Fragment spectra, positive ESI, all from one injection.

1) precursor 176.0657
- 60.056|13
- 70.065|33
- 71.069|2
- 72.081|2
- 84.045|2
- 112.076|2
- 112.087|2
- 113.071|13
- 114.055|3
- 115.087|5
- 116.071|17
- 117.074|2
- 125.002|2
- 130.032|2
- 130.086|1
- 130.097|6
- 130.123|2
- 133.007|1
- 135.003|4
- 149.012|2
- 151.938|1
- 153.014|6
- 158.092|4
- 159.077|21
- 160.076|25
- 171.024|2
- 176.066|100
By mass alone: 113.071 C5H9N2O+. Formula: undetermined. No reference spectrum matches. RT = 23 s

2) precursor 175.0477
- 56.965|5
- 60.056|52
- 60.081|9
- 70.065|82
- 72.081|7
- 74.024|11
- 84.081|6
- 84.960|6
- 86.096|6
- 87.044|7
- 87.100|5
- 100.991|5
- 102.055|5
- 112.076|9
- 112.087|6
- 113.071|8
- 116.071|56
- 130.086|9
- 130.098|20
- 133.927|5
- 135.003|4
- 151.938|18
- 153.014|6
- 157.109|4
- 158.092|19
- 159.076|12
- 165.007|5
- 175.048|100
Ion formula C7H8N2NaO2+; adduct and structure open. This ion alone may not settle the call. RT = 23 s

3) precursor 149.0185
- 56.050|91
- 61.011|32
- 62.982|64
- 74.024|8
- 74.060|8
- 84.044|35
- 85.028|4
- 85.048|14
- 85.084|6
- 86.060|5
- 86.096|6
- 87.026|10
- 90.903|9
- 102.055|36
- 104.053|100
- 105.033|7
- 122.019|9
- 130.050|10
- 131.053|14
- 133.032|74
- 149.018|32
By mass alone: 74.024 C2H4NO2+. Formula: undetermined. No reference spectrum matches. RT = 24 s

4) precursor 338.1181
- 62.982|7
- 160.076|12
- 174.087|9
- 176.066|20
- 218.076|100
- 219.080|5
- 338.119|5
Mass differences fit C6H10O5 to 176.066. By mass alone: 174.087 C6H12N3O3+. Ranked ion formulas (unconfirmed): C15H20N3O4S+, score 0.08. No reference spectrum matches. RT = 25 s

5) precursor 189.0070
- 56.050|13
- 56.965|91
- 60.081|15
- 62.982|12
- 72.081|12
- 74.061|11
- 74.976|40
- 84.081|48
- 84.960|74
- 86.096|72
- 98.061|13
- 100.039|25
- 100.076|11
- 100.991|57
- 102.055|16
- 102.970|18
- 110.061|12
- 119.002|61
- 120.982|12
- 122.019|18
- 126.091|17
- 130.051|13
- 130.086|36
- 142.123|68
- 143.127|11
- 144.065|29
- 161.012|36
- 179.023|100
Probably not a sample metabolite as such: calcium adduct ion, CaC5H9O5+. RT = 25 s

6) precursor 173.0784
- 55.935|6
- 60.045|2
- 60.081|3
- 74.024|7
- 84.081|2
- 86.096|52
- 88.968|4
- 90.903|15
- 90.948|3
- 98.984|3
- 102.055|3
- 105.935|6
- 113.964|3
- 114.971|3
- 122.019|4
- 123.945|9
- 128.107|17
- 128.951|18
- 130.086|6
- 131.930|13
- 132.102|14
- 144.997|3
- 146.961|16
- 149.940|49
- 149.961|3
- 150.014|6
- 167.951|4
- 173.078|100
Likely inorganic or metal-containing ion. RT = 25 s

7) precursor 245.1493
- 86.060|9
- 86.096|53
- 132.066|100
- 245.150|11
[M+H]+ of C11H20N2O4; probably CC(C)CC(N)C(=O)N1CC(O)CC1C(=O)O or a near isomer. RT = 25 s.
Ranked candidates for C11H20N2O4 [M+H]+: CC(C)CC(N)C(=O)N1CC(O)CC1C(=O)O 70% | isoleucyl-hydroxyproline, CCC(C)C(N)C(=O)N1CC(O)CC1C(=O)O 13% | none of these 17%
Assigned peaks: m/z 86.060 C4H8NO+ | m/z 86.096 C5H12N+ | m/z 132.066 C5H10NO3+ | m/z 245.150 C11H21N2O4+ (precursor)

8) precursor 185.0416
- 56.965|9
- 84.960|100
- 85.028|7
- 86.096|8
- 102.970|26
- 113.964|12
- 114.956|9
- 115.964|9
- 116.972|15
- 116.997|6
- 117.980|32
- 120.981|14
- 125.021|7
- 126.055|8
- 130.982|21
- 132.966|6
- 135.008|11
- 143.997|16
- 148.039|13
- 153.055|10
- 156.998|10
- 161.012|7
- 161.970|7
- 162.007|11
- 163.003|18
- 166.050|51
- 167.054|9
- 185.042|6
Ion formula C6H10NaO5+; adduct and structure open. This ion alone may not settle the call. Some main peaks are unassigned, so the spectrum may be mixed. RT = 26 s

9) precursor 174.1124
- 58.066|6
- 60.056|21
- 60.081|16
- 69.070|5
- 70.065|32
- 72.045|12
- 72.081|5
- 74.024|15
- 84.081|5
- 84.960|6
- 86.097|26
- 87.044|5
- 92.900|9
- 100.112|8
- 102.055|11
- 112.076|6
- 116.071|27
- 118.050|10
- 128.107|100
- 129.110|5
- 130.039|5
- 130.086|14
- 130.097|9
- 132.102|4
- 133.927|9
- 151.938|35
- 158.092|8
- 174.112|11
Tentatively CC(=O)CC(C)NC(C)C(=O)O (C8H15NO3, [M+H]+). RT = 27 s.
Ranked candidates for C8H15NO3 [M+H]+: CC(=O)CC(C)NC(C)C(=O)O 56% | N-acetyl-l-leucine, CC(=O)NC(CC(C)C)C(=O)O 7% | none of these 37%
Assigned peaks: m/z 58.066 C3H8N+ | m/z 60.081 C3H10N+ | m/z 69.070 C5H9+ | m/z 70.065 C4H8N+ | m/z 72.045 C3H6NO+ | m/z 72.081 C4H10N+ | m/z 74.024 C2H4NO2+ | m/z 84.081 C5H10N+ loss of C3H6O3 | m/z 86.097 C5H12N+ loss of C3H4O3 | m/z 87.044 C4H7O2+ loss of C4H9NO | m/z 100.112 C6H14N+ loss of C2H2O3 | m/z 102.055 C4H8NO2+ loss of C4H8O | m/z 112.076 C6H10NO+ loss of C2H6O2 | m/z 116.071 C5H10NO2+ loss of C3H6O | m/z 118.050 C4H8NO3+ loss of C4H8 | m/z 128.107 C7H14NO+ loss of CH2O2 | m/z 130.086 C6H12NO2+ loss of C2H4O | m/z 132.102 C6H14NO2+ loss of C2H2O | m/z 174.112 C8H16NO3+ (precursor)

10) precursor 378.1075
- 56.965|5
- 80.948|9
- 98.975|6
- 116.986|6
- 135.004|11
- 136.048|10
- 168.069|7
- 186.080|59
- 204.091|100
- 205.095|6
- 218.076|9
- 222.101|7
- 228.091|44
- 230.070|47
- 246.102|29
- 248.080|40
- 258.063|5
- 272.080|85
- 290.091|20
Formula: undetermined. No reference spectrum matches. RT = 27 s

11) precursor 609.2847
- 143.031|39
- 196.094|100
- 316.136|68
Ion formula probably C24H46N2NaO14+. RT = 27 s.
Assigned peaks: m/z 143.031 C4H8NaO4+ | m/z 196.094 C8H15NNaO3+ | m/z 316.136 C12H23NNaO7+

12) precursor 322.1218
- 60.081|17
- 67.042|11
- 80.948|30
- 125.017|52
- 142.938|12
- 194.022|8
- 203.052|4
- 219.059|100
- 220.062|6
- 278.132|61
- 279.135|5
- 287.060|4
Mass differences fit CO2 to 278.132. Ranked ion formulas (unconfirmed): C15H20N3O3S+, score 0.61. Top candidate: [M+H]+ of C15H19N3O3S. If C15H20N3O3S+: assigned ions: 278.132 C14H20N3OS+, 219.059 C11H11N2OS+, 203.052 C12H11OS+, 125.017 C5H5N2S+, 60.081 C3H10N+. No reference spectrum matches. RT = 27 s

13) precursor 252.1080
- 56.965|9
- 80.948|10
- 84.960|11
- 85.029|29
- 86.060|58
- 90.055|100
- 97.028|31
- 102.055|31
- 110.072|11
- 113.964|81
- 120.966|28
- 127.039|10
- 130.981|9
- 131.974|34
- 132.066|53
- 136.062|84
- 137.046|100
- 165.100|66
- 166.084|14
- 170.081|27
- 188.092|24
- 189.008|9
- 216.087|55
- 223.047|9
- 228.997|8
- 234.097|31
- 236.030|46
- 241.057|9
Ion C9H18NO7+, likely [M+H]+ of C9H17NO7; structure open. A better scan would help confirm this. RT = 27 s.
Ranked candidates for C9H17NO7 [M+H]+: CC(NC(C=O)C(O)C(O)C(O)CO)C(=O)O 8% | N-(1-deoxy-fructopyranos-1-yl)-alanine betaine, CC(NCC1(O)OCC(O)C(O)C1O)C(=O)O 5% | N-(1-Deoxy-1-fructosyl)alanine, CC(NCC1(O)OC(CO)C(O)C1O)C(=O)O 4% | none of these 83%
Assigned peaks: m/z 85.029 C4H5O2+ | m/z 86.060 C4H8NO+ | m/z 90.055 C3H8NO2+ | m/z 97.028 C5H5O2+ | m/z 102.055 C4H8NO2+ | m/z 127.039 C6H7O3+ | m/z 132.066 C5H10NO3+ | m/z 170.081 C8H12NO3+ loss of CH6O4 | m/z 188.092 C8H14NO4+ loss of CH2O2 + H2O | m/z 216.087 C9H14NO5+ loss of 2 H2O | m/z 234.097 C9H16NO6+ loss of H2O

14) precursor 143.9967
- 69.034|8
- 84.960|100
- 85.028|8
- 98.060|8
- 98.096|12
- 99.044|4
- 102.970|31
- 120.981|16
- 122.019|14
Likely inorganic or metal-containing ion. RT = 28 s

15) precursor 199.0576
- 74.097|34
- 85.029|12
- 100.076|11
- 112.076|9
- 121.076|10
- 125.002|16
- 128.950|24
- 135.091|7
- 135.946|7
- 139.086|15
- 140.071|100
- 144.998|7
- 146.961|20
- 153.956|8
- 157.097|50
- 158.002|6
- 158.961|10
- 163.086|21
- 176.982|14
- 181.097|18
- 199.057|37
Ion formula probably C7H12NaO5+. This ion alone may not settle the call. Some main peaks are unassigned, so the spectrum may be mixed. RT = 28 s

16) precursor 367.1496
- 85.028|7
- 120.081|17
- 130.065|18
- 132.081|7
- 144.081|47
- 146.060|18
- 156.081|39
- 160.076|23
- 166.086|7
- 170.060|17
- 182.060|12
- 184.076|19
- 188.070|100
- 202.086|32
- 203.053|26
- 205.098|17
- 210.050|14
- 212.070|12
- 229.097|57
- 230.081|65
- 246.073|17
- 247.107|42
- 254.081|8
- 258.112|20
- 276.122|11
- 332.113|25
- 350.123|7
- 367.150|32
[M+H]+ of C17H22N2O7; probably 1-beta-D-Glucopyranosyl-L-tryptophan, NC(Cc1cn(C2OC(CO)C(O)C(O)C2O)c2ccccc12)C(=O)O or a near isomer. RT = 28 s.
Ranked candidates for C17H22N2O7 [M+H]+: Tryptophan 2-C-mannoside, NC(Cc1c(C2OC(CO)C(O)C(O)C2O)[nH]c2ccccc12)C(=O)O 30% | O=C(O)C1Cc2c([nH]c3ccccc23)C(C(O)C(O)C(O)C(O)CO)N1 12% | 1-beta-D-Glucopyranosyl-L-tryptophan, NC(Cc1cn(C2OC(CO)C(O)C(O)C2O)c2ccccc12)C(=O)O 10% | none of these 48%
Assigned peaks: m/z 85.028 C4H5O2+ | m/z 120.081 C8H10N+ | m/z 130.065 C9H8N+ | m/z 132.081 C9H10N+ | m/z 144.081 C10H10N+ | m/z 146.060 C9H8NO+ | m/z 156.081 C11H10N+ | m/z 160.076 C10H10NO+ | m/z 166.086 C9H12NO2+ | m/z 170.060 C11H8NO+ | m/z 182.060 C12H8NO+ | m/z 184.076 C12H10NO+ | m/z 188.070 C11H10NO2+ | m/z 202.086 C12H12NO2+ | m/z 205.098 C11H13N2O2+ | m/z 229.097 C13H13N2O2+ | m/z 230.081 C13H12NO3+ | m/z 246.073 C10H14O7+• | m/z 247.107 C13H15N2O3+ | m/z 254.081 C15H12NO3+ | m/z 258.112 C15H16NO3+ | m/z 276.122 C15H18NO4+ loss of C2H5NO3 | m/z 332.113 C17H18NO6+ loss of H2O + NH3 | m/z 350.123 C17H20NO7+ loss of NH3 | m/z 367.150 C17H23N2O7+ (precursor)

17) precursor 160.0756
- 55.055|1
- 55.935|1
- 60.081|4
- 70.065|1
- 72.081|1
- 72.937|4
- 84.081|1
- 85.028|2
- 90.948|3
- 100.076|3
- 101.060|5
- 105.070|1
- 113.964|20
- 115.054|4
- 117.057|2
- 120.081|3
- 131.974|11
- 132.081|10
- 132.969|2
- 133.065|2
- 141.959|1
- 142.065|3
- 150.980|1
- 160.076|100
Ion formula C10H10NO+; adduct and structure open. RT = 29 s

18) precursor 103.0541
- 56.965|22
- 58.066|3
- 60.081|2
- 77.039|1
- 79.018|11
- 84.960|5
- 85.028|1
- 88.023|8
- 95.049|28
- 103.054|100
Ion formula probably C8H7+. May be an in-source fragment. RT = 29 s

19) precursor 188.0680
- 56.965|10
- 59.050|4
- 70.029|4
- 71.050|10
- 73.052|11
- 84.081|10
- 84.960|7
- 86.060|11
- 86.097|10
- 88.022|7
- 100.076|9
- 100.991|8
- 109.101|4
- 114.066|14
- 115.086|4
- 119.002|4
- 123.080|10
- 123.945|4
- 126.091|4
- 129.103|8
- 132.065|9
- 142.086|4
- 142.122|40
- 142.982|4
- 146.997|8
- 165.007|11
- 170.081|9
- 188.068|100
Ion formula C9H11NNaO2+; adduct and structure open. This ion alone may not settle the call. RT = 30 s
